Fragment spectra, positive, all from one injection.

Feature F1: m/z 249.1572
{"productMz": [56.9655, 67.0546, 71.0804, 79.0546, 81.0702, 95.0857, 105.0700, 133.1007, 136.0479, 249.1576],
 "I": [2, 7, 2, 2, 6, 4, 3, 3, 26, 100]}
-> Small ions: 95.0857 C7H11+, 81.0702 C6H9+, 79.0546 C6H7+, 67.0546 C5H7+. Elutes at 6.1 min.

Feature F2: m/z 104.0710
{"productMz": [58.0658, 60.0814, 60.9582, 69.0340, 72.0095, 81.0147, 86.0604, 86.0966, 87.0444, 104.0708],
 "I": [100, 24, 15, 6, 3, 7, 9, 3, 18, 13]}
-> Likely formula C4H9NO2 ([M+H]+, ion C4H10NO2+). Estimated probability 0.87. Elutes at 6.1 min.
Fragment ions: 58.0658: C3H8N+ (loss of CH2O2); 60.0814: C3H10N+ (loss of CO2); 69.0340: C4H5O+ (loss of H2O + NH3); 86.0604: C4H8NO+ (loss of H2O); 87.0444: C4H7O2+ (loss of NH3); 104.0708: C4H10NO2+ (precursor)
Possible structures for C4H9NO2 [M+H]+ (probability): 2-aminobutyric acid, CCC(N)C(=O)O, p=0.13; Dimethylglycine, CN(C)CC(=O)O, p=0.04; N-Ethylglycine, CCNCC(=O)O, p=0.04; not listed, p=0.79

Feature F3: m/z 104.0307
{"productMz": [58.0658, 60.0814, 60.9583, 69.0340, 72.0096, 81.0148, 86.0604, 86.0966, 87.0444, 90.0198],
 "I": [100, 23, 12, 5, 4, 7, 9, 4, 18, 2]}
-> Unknown. Elutes at 6.2 min.

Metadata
Instrument: Q Exactive Plus
Study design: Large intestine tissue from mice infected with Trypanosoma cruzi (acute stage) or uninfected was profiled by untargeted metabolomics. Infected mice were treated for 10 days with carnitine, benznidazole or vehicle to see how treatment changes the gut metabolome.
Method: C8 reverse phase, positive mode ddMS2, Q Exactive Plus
Run type: blank
Dataset: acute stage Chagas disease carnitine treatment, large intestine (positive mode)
